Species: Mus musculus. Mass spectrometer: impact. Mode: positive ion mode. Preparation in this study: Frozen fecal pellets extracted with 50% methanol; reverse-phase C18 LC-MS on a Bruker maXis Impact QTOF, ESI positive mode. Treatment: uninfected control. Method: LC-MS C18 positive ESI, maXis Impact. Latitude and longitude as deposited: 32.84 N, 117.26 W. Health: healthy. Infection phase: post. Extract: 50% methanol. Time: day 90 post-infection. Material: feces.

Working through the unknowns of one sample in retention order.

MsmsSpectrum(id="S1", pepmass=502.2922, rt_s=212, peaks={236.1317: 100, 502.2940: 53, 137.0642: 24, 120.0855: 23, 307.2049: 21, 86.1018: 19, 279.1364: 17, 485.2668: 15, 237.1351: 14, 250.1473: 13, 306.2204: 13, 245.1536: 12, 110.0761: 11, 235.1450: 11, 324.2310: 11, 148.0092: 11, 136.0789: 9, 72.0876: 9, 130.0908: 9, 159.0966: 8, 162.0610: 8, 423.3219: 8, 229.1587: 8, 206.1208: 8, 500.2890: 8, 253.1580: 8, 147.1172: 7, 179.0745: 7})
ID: Ion formula probably C27H40N3O6+.
Fragment ions: m/z 485.2668 C27H37N2O6+ loss of NH3; m/z 279.1364 C14H19N2O4+; m/z 250.1473 C14H20NO3+; m/z 235.1450 C13H19N2O2+; m/z 206.1208 C12H16NO2+; m/z 147.1172 C11H15+
Candidates for C27H39N3O6 [M+H]+, with the chance of each: COc1cc(CCC(=O)NCCCN(CCCCN)C(=O)CCc2ccc(O)c(OC)c2)ccc1O (in silico) 0.09; COc1cc(CCC(=O)NCCCCNCCCNC(=O)CCc2ccc(O)c(OC)c2)ccc1O (in silico) 0.04; not listed 0.87

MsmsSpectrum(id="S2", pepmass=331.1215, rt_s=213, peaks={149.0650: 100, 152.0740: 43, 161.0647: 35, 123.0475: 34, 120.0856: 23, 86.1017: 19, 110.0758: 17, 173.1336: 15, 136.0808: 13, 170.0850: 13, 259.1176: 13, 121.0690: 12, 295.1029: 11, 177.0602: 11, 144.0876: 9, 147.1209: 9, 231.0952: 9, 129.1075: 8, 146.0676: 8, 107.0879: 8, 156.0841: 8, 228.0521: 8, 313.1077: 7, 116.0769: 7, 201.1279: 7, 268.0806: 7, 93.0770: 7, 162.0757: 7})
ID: Precursor loses 2 H2O to 295.1029. By mass alone: 107.0879 C8H11+.

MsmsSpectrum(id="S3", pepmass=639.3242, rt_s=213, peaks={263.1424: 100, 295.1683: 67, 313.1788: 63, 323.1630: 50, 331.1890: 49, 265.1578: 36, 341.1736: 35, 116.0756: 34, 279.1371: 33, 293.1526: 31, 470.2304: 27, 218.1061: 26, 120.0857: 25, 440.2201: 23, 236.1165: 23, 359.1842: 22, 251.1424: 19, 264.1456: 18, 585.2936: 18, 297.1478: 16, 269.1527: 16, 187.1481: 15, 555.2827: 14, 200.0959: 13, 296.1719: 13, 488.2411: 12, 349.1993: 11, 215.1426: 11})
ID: Ion formula probably C30H47N4O11+.
Fragment ions: m/z 585.2936 C30H41N4O8+ loss of 3 H2O; m/z 488.2411 C25H34N3O7+; m/z 187.1481 C14H19+
Candidates for C30H46N4O11 [M+H]+, with the chance of each: CC(C)CC(NC(=O)C(NCC(=O)C(O)C(O)C(O)CO)C(C)O)C(=O)NC(Cc1ccccc1)C(=O)N1CCCC1C(=O)O (in silico) 0.14; not listed 0.86

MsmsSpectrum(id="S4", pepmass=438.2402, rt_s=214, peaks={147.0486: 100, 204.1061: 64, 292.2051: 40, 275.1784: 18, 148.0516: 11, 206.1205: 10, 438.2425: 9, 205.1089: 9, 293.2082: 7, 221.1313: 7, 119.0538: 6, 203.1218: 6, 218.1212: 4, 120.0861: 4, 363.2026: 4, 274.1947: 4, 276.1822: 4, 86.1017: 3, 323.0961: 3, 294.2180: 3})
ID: The ion is C25H32N3O4+. A better scan would help confirm this. Much of the strong signal is not assigned to this ion.

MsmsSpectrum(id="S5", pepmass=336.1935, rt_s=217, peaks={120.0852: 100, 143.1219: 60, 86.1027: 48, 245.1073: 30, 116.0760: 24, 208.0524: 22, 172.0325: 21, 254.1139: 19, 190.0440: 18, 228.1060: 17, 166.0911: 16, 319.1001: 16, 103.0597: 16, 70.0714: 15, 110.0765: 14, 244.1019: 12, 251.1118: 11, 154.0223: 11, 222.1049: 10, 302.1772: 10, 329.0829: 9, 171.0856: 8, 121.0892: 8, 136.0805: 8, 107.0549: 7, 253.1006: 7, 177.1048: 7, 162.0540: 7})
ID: Ion C17H26N3O4+, likely [M+H]+ of C17H25N3O4; structure open. Much of the strong signal is not assigned to this ion.

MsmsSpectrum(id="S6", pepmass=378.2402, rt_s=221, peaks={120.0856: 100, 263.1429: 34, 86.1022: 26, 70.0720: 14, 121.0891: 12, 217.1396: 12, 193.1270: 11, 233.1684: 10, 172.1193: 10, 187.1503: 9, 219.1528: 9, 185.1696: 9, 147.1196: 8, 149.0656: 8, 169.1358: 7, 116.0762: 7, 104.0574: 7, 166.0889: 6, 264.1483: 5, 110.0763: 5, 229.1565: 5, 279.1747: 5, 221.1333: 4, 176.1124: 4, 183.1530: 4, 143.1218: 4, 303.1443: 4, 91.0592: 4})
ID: Ion formula probably C20H32N3O4+. Much of the strong signal is not assigned to this ion.

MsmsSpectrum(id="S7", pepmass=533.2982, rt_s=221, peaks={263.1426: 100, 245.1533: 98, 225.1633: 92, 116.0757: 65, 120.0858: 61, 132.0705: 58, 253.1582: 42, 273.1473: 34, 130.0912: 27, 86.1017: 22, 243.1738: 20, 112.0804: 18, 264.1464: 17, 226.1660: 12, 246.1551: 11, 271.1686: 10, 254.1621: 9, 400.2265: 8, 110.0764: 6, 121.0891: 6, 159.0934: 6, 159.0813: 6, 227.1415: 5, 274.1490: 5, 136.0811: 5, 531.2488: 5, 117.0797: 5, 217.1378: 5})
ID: Ion C27H41N4O7+, likely [M+H]+ of C27H40N4O7; structure open.
Fragment ions: m/z 400.2265 C22H30N3O4+; m/z 227.1415 C11H19N2O3+; m/z 159.0934 C10H11N2+; m/z 159.0813 C11H11O+

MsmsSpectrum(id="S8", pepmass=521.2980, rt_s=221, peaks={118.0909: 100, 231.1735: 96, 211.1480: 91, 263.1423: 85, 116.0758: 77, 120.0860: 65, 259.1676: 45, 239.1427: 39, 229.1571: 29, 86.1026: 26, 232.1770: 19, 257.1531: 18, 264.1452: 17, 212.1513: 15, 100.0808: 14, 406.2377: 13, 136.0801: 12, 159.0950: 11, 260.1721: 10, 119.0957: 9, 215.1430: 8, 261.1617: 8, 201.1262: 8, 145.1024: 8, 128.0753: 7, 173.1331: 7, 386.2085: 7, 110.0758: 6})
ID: Ion formula probably C26H41N4O7+.
Fragment ions: m/z 406.2377 C21H32N3O5+; m/z 386.2085 C21H28N3O4+; m/z 261.1617 C15H21N2O2+; m/z 259.1676 C12H23N2O4+; m/z 229.1571 C11H21N2O3+; m/z 211.1480 C16H19+; m/z 201.1262 C9H17N2O3+; m/z 173.1331 C13H17+; m/z 145.1024 C11H13+

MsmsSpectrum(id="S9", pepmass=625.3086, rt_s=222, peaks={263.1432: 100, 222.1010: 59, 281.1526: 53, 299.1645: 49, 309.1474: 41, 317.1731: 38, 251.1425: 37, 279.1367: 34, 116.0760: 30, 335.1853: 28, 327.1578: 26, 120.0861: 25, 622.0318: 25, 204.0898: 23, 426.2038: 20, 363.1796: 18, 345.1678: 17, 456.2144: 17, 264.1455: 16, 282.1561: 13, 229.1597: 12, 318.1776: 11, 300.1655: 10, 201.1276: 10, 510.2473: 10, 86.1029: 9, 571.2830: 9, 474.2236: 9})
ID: Ion C29H45N4O11+, likely [M+H]+ of C29H44N4O11; structure open. A better scan would help confirm this.
Fragment ions: m/z 571.2830 C29H39N4O8+ loss of 3 H2O; m/z 510.2473 C24H36N3O9+; m/z 345.1678 C15H25N2O7+; m/z 317.1731 C14H25N2O6+; m/z 279.1367 C14H19N2O4+; m/z 229.1597 C16H21O+; m/z 204.0898 C8H14NO5+; m/z 201.1276 C14H17O+
Candidates for C29H44N4O11 [M+H]+, with the chance of each: CC(C)CC(NC(=O)C(CO)NCC(=O)C(O)C(O)C(O)CO)C(=O)NC(Cc1ccccc1)C(=O)N1CCCC1C(=O)O (in silico) 0.06; CCC(C)C(NC(=O)C(CO)NCC(=O)C(O)C(O)C(O)CO)C(=O)NC(Cc1ccccc1)C(=O)N1CCCC1C(=O)O (in silico) 0.05; not listed 0.89

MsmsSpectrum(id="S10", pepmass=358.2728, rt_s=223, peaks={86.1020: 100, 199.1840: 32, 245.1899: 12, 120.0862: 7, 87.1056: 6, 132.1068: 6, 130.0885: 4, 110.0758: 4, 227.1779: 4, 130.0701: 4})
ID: Ion formula probably C18H36N3O4+. Much of the strong signal is not assigned to this ion.

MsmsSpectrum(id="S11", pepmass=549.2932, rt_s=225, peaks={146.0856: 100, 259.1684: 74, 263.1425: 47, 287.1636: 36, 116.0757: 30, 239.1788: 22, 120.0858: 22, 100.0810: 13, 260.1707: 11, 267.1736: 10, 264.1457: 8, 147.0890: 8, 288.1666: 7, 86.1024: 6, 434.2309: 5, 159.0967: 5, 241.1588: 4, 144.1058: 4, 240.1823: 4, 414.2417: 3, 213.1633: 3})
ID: Ion formula probably C27H41N4O8+.
Fragment ions: m/z 434.2309 C22H32N3O6+

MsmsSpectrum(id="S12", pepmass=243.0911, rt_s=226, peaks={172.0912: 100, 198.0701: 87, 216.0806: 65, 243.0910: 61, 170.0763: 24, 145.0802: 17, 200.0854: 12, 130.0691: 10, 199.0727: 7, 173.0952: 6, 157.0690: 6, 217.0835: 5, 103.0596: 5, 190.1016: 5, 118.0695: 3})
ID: Ion formula probably C12H11N4O2+. A better scan would help confirm this. Much of the strong signal is not assigned to this ion.

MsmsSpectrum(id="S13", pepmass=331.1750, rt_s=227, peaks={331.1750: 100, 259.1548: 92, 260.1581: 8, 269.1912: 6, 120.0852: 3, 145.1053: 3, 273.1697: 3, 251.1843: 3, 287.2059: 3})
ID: Ranked ion formulas (unconfirmed): C20H27O2S+ (score 0.32, explains 66%).

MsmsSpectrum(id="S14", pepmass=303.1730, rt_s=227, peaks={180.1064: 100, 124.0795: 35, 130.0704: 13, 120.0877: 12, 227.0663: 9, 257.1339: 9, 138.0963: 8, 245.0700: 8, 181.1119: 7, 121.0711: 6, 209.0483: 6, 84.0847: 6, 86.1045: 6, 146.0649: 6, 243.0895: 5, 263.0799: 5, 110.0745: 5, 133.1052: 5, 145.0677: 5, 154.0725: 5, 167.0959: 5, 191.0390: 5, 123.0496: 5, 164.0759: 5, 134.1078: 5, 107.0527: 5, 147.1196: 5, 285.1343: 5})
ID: Ion formula probably C17H23N2O3+. A better scan would help confirm this. Much of the strong signal is not assigned to this ion.

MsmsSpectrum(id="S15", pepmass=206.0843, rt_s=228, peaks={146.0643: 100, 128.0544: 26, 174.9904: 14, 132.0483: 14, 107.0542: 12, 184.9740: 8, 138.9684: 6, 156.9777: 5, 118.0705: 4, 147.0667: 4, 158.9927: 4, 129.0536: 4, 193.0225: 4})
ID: Ion formula probably C11H12NO3+. Much of the strong signal is not assigned to this ion.

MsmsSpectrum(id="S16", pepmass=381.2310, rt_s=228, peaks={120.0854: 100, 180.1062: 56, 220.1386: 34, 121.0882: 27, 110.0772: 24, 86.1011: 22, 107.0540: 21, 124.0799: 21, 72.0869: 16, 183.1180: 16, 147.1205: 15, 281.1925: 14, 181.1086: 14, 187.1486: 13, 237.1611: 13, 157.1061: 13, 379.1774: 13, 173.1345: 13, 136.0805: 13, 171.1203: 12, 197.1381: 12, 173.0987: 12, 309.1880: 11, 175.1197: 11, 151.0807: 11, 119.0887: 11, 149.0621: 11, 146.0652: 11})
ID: Ion formula probably C21H33O6+. The call may need more than this one scan. Much of the strong signal is not assigned to this ion.

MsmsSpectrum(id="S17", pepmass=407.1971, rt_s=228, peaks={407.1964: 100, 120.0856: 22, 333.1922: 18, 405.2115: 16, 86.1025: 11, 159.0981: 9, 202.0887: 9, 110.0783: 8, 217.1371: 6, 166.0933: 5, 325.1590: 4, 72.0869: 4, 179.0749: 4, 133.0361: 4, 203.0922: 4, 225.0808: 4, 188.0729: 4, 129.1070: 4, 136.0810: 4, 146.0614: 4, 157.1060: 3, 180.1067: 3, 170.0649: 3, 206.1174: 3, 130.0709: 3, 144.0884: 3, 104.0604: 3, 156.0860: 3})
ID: The ion is C22H28N2NaO4+. This ion alone may not settle the call.

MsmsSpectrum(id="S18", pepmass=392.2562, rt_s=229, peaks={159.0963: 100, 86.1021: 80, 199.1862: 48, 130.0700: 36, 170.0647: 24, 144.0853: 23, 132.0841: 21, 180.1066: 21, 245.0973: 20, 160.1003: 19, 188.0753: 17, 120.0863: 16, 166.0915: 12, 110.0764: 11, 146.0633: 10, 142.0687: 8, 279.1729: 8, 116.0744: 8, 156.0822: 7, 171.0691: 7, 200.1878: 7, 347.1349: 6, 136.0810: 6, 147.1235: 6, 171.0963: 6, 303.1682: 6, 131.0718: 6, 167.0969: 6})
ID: Ion C21H34N3O4+, likely [M+H]+ of C21H33N3O4; structure open. Much of the strong signal is not assigned to this ion.

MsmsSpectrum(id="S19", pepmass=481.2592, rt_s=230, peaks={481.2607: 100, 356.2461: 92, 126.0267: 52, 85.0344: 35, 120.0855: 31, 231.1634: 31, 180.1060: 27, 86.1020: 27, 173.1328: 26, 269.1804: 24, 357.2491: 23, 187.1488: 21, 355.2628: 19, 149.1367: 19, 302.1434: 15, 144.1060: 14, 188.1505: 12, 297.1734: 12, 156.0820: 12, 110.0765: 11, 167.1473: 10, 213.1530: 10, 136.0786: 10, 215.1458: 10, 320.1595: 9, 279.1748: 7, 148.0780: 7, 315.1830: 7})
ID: Ion C21H41N2O8S+, likely [M+H]+ of C21H40N2O8S; structure open. Likely class: Fatty Acyls. A better scan would help confirm this.
Fragment ions: m/z 481.2607 precursor; m/z 356.2461 C19H34NO5+; m/z 355.2628 C19H35N2O4+; m/z 315.1830 C16H27O6+; m/z 302.1434 C14H24NO4S+; m/z 279.1748 C12H27N2O3S+; m/z 187.1488 C14H19+; m/z 180.1060 C7H18NO2S+; m/z 173.1328 C13H17+; m/z 156.0820 C11H10N+; m/z 148.0780 C9H10NO+; m/z 136.0786 C5H14NOS+; m/z 120.0855 C5H14NS+
Candidates for C21H40N2O8S [M+H]+, with the chance of each: C[N+](C)(C)CC(CC(=O)[O-])OC(=O)CCCCCCCCCCC(=O)NCCS(=O)(=O)O (in silico) 0.18; not listed 0.82
